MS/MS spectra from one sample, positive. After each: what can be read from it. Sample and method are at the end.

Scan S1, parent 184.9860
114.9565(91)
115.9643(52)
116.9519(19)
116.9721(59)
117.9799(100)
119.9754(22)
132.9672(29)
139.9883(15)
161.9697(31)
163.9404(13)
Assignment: Reads as inorganic or metal-containing ion. Retention 4.9 min.

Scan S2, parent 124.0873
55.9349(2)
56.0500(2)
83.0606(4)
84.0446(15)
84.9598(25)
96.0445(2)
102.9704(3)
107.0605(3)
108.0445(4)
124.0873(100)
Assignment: Ion formula probably C6H10N3+. This spectrum alone may not be enough to confirm it. Retention 4.9 min.

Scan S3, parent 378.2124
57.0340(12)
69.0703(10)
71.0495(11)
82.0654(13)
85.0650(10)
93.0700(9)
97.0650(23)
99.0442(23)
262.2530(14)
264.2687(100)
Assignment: Ion formula probably C17H32NO8+. This spectrum alone may not be enough to confirm it. Some main peaks are unassigned, so the spectrum may be mixed. Retention 4.9 min.

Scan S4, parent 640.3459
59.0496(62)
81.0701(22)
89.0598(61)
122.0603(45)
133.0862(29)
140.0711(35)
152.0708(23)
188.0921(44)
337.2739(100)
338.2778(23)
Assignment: C29H55NO12P+; most likely C29H54NO12P as [M+H]+. No structure assigned. This scan alone may not settle the call. Retention 4.9 min.
Peak assignments: 59.0496 C3H7O+; 81.0701 C6H9+; 89.0598 C4H9O2+; 122.0603 C7H8NO+; 133.0862 C6H13O3+; 140.0711 C7H10NO2+; 152.0708 C8H10NO2+; 188.0921 C8H14NO4+; 337.2739 C21H37O3+
Possible structures for C29H54NO12P [M+H]+ (probability): CCCCCC=CCC=CCCCCCCCC(=O)OCC(O)COP(=O)(O)OCCNCC1(O)OCC(O)C(O)C1O 0.32; CCCCCC=CCC=CCCCCCCCC(=O)OC(CO)COP(=O)(O)OCCNCC1(O)OCC(O)C(O)C1O 0.22; Hexosyl LPE 18:2, CCCCCC=CCC=CCCCCCCCC(=O)OC(CO)COP(=O)(O)OCCNC1OC(CO)C(O)C(O)C1O 0.05; not listed 0.41

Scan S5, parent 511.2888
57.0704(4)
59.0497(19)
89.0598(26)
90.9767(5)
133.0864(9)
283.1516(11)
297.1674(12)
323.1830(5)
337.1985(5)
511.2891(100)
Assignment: C25H44NaO9+; most likely C25H44O9 as [M+Na]+. No structure assigned. Another ion of the same compound would help confirm this. Retention 4.9 min.
Peak assignments: 57.0704 C4H9+; 59.0497 C3H7O+; 89.0598 C4H9O2+; 133.0864 C6H13O3+; 283.1516 C13H24NaO5+; 297.1674 C14H26NaO5+; 323.1830 C16H28NaO5+ loss of C9H16O4; 337.1985 C17H30NaO5+ loss of C8H14O4; 511.2891 C25H44NaO9+ (precursor)

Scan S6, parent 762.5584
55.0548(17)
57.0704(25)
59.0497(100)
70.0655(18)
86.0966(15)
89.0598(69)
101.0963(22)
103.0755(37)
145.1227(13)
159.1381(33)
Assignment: Ion formula probably C37H80NO14+. Class: Organooxygen compounds. Retention 4.9 min.
Peak assignments: 55.0548 C4H7+; 57.0704 C4H9+; 59.0497 C3H7O+; 89.0598 C4H9O2+; 101.0963 C6H13O+; 103.0755 C5H11O2+; 145.1227 C8H17O2+; 159.1381 C9H19O2+

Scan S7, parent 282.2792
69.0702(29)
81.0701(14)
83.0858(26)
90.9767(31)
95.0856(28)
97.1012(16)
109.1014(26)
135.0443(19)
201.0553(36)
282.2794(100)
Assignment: Ion formula C18H36NO+; adduct and structure open. Possibly formed in the source. Retention 4.9 min.
Peak assignments: 69.0702 C5H9+; 81.0701 C6H9+; 83.0858 C6H11+ loss of C12H25NO; 95.0856 C7H11+ loss of C11H25NO; 97.1012 C7H13+ loss of C11H23NO; 109.1014 C8H13+ loss of C10H23NO; 282.2794 C18H36NO+ (precursor)

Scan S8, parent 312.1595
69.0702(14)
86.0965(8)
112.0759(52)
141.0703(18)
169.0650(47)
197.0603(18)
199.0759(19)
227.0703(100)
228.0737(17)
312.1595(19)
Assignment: Likely Piperettine, O=C(C=CC=CC=Cc1ccc2c(c1)OCO2)N1CCCCC1 (C19H21NO3, [M+H]+). Retention 5.0 min.
Peak assignments: 69.0702 C5H9+; 86.0965 C5H12N+ (piece *N1CCCCC1); 112.0759 C6H10NO+ (piece *C(=O)N1CCCCC1); 141.0703 C11H9+ loss of C8H13NO3; 169.0650 C12H9O+ loss of C7H13NO2; 197.0603 C13H9O2+ loss of C6H13NO; 199.0759 C13H11O2+ (piece *C=CC=CC=Cc1ccc2c(c1)OCO2); 227.0703 C14H11O3+ (piece *C(=O)C=CC=CC=Cc1ccc2c(c1)OCO2); 312.1595 C19H22NO3+ (precursor)
Possible structures for C19H21NO3 [M+H]+ (probability): Piperettine, O=C(C=CC=CC=Cc1ccc2c(c1)OCO2)N1CCCCC1 0.72; not listed 0.28

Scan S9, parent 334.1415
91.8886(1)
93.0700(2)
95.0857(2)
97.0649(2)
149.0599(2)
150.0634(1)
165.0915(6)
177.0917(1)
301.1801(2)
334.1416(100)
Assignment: Likely N-[2-(3,4-dimethoxyphenyl)ethyl]-3-phenylprop-2-enamide, COc1ccc(CCNC(=O)C=Cc2ccccc2)cc1OC (C19H21NO3, [M+Na]+). Retention 5.0 min.
Peak assignments: 93.0700 C7H9+; 95.0857 C7H11+; 97.0649 C6H9O+; 149.0599 C9H9O2+ loss of C10H12NNaO; 165.0915 C10H13O2+ (piece *CCc1ccc(OC)c(OC)c1); 177.0917 C11H13O2+ loss of C8H8NNaO; 334.1416 C19H21NNaO3+ (precursor)
Possible structures for C19H21NO3 [M+Na]+ (probability): N-[2-(3,4-dimethoxyphenyl)ethyl]-3-phenylprop-2-enamide, COc1ccc(CCNC(=O)C=Cc2ccccc2)cc1OC 0.70; not listed 0.30

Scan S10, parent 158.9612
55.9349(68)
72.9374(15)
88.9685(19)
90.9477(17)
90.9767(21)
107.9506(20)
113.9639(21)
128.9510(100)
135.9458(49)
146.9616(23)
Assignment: Reads as inorganic or metal-containing ion. Retention 5.0 min.

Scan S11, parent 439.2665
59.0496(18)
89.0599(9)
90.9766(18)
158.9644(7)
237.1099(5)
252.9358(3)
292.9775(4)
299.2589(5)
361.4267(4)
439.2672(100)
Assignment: Ion formula probably C22H40NaO7+. Another ion of the same compound would help confirm this. Retention 5.0 min.

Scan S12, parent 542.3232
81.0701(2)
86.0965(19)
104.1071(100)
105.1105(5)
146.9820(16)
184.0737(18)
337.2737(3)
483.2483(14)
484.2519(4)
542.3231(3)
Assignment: C26H50NNaO7P+; most likely C26H50NO7P as [M+Na]+. No structure assigned. Retention 5.0 min.
Peak assignments: 86.0965 C5H12N+; 104.1071 C5H14NO+; 146.9820 C2H5NaO4P+; 483.2483 C23H41NaO7P+ loss of C3H9N; 542.3231 C26H50NNaO7P+ (precursor)

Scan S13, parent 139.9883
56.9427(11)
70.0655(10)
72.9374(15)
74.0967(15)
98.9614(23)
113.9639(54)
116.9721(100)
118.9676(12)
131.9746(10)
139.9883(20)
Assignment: Reads as inorganic or metal-containing ion. Retention 5.0 min.

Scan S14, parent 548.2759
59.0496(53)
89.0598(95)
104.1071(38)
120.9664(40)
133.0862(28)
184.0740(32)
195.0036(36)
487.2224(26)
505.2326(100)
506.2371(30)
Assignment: Ion formula probably C27H44NNaO7P+. Retention 5.0 min.
Peak assignments: 59.0496 C3H7O+; 104.1071 C5H14NO+; 195.0036 C3H9NaO6P+; 487.2224 C25H37NaO6P+ loss of C2H7NO; 505.2326 C25H39NaO7P+ loss of C2H5N

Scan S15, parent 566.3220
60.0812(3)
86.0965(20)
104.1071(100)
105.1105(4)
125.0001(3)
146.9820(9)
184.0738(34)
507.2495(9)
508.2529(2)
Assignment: C28H50NNaO7P+; most likely C28H50NO7P as [M+Na]+. No structure assigned. Retention 5.1 min.
Peak assignments: 86.0965 C5H12N+; 104.1071 C5H14NO+; 146.9820 C2H5NaO4P+; 507.2495 C25H41NaO7P+ loss of C3H9N

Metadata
Species: Homo sapiens
Instrument: Q Exactive
Study design: Untargeted metabolomics of human blood plasma, serum and stool samples from a multi-site research program.
Data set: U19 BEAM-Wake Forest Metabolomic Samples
